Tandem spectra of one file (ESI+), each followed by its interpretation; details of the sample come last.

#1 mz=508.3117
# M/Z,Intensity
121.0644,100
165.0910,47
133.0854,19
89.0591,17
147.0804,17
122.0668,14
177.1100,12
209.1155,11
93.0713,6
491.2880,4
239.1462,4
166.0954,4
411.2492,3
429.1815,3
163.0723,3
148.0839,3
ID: [M+NH4]+ of C24H42O10, probably OCCOCCOCCOCCOCCOCCOCCOCCOCCOc1ccccc1. Class: Phenol ethers. (p = 0.75). Eluted at 264 s.
Ranked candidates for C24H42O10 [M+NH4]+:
  OCCOCCOCCOCCOCCOCCOCCOCCOCCOc1ccccc1: 75%
  not listed: 25%
Fragment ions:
  209.1155: C12H17O3+ (*CCOCCOCCOc1ccccc1)
  165.0910: C10H13O2+ (*CCOCCOc1ccccc1)
  147.0804: C10H11O+
  133.0854: C6H13O3+ (*CCOCCOCCO)
  121.0644: C8H9O+ (*CCOc1ccccc1)
  89.0591: C4H9O2+ (*CCOCCO)

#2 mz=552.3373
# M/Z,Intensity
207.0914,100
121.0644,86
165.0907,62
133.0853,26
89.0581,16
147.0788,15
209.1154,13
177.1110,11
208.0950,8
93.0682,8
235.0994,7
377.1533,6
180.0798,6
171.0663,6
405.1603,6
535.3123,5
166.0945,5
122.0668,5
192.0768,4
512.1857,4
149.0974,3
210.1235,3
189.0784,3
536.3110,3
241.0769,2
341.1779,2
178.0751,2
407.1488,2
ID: Composition C26H50NO11+; not identified further. Class: Phenol ethers. This scan alone may not settle the call. (p = 0.98). Eluted at 268 s.
Fragment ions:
  535.3123: C26H47O11+ loss of NH3
  209.1154: C12H17O3+
  180.0798: C13H10N+
  177.1110: C8H17O4+
  165.0907: C10H13O2+
  147.0788: C10H11O+
  133.0853: C6H13O3+
  121.0644: C8H9O+

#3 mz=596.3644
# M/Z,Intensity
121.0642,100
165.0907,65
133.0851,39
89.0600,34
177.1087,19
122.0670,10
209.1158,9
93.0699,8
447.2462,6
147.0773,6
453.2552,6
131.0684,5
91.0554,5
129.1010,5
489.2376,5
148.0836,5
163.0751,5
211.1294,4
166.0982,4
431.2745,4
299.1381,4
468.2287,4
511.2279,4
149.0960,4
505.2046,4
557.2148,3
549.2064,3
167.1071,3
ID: [M+NH4]+ of C28H50O12, probably OCCOCCOCCOCCOCCOCCOCCOCCOCCOCCOCCOc1ccccc1. Class: Phenol ethers. (p = 0.74). Eluted at 271 s.
Ranked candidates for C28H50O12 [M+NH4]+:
  OCCOCCOCCOCCOCCOCCOCCOCCOCCOCCOCCOc1ccccc1: 74%
  not listed: 26%
Fragment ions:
  431.2745: C26H39O5+ loss of C2H15NO7
  209.1158: C12H17O3+ (*CCOCCOCCOc1ccccc1)
  165.0907: C10H13O2+ (*CCOCCOc1ccccc1)
  163.0751: C10H11O2+
  133.0851: C6H13O3+ (*CCOCCOCCO)
  121.0642: C8H9O+ (*CCOc1ccccc1)
  93.0699: C7H9+
  89.0600: C4H9O2+ (*CCOCCO)

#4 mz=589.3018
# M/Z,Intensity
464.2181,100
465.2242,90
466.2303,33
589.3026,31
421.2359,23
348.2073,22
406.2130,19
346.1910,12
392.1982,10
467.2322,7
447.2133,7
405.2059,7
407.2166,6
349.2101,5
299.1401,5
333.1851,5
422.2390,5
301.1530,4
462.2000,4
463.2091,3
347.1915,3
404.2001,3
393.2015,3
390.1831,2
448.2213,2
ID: C33H41N4O6+; most likely C33H40N4O6 as [M+H]+. No structure assigned. Class: Tetrapyrroles and derivatives. (p = 0.87). Eluted at 274 s.
Ranked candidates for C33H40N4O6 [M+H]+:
  CC=C1C(=CC2=NC(=Cc3[nH]c(CC4NC(=O)C(CC)=C4C)c(C)c3CCC(=O)O)C(CCC(=O)O)=C2C)NC(=O)C1C (in silico): 13%
  not listed: 87%
Fragment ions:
  589.3026: C33H41N4O6+ (precursor)
  465.2242: C28H33O6+ loss of C5H8N4
  447.2133: C28H31O5+ loss of C5H10N4O
  405.2059: C26H29O4+ loss of C7H12N4O2
  392.1982: C28H26NO+ loss of C5H15N3O5
  346.1910: C22H24N3O+
  333.1851: C23H25O2+
  301.1530: C17H21N2O3+

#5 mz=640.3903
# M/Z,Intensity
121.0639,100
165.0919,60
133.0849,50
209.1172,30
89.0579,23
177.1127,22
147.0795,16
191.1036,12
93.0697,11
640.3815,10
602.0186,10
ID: [M+NH4]+ of C30H54O13, probably OCCOCCOCCOCCOCCOCCOCCOCCOCCOCCOCCOCCOc1ccccc1. Class: Phenol ethers. (p = 0.75). Eluted at 275 s.
Ranked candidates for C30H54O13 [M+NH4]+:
  OCCOCCOCCOCCOCCOCCOCCOCCOCCOCCOCCOCCOc1ccccc1: 75%
  not listed: 25%
Fragment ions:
  640.3815: C30H58NO13+ (precursor)
  209.1172: C12H17O3+ (*CCOCCOCCOc1ccccc1)
  177.1127: C8H17O4+ (*CCOCCOCCOCCO)
  147.0795: C10H11O+
  133.0849: C6H13O3+ (*CCOCCOCCO)
  121.0639: C8H9O+ (*CCOc1ccccc1)
  93.0697: C7H9+

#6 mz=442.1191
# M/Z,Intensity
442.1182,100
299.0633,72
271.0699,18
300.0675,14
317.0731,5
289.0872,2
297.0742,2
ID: [M+Na]+ of C20H19F2N3O5, probably Dolutegravir, CC1CCOC2Cn3cc(C(=O)NCc4ccc(F)cc4F)c(=O)c(O)c3C(=O)N12. Class: Pyridines and derivatives. (p = 0.87). Eluted at 276 s.
Ranked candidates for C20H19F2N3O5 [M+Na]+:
  Dolutegravir, CC1CCOC2Cn3cc(C(=O)NCc4ccc(F)cc4F)c(=O)c(O)c3C(=O)N12: 87%
  not listed: 13%

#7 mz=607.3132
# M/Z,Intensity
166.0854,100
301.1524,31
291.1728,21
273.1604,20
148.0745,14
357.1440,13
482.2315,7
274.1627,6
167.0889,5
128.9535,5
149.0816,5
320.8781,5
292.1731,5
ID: C33H43N4O7+; most likely C33H42N4O7 as [M+H]+. No structure assigned. Class: Tetrapyrroles and derivatives. (p = 0.70). Eluted at 284 s.
Fragment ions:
  482.2315: C31H32NO4+ loss of C2H11N3O3
  357.1440: C19H21N2O5+
  301.1524: C17H21N2O3+
  291.1728: C21H23O+
  273.1604: C16H21N2O2+
  166.0854: C9H12NO2+
  149.0816: C7H9N4+
  148.0745: C9H10NO+

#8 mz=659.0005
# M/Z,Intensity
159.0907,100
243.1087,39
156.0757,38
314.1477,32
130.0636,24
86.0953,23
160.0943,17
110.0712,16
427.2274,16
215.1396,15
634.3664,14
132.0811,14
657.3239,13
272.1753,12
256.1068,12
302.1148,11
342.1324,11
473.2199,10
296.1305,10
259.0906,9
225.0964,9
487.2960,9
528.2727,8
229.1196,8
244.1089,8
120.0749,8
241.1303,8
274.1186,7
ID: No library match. No formula scored well. Low-mass fragments fit 159.0907 C10H11N2+, 132.0811 C9H10N+, 86.0953 C5H12N+. Often a marker: 159.0907 (tryptophan immonium), 86.0953 (leucine or isoleucine immonium); isomers are possible. Eluted at 289 s.

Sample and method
Source: Homo sapiens
Acquired on: maXis
Preparation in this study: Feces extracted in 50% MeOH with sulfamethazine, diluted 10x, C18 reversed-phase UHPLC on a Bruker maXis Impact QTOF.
Treatment: no buffer
Extract: 50% methanol
Material: feces
Clinical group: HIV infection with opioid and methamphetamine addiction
Method: C18 RP-UHPLC, Bruker maXis Impact
Dataset: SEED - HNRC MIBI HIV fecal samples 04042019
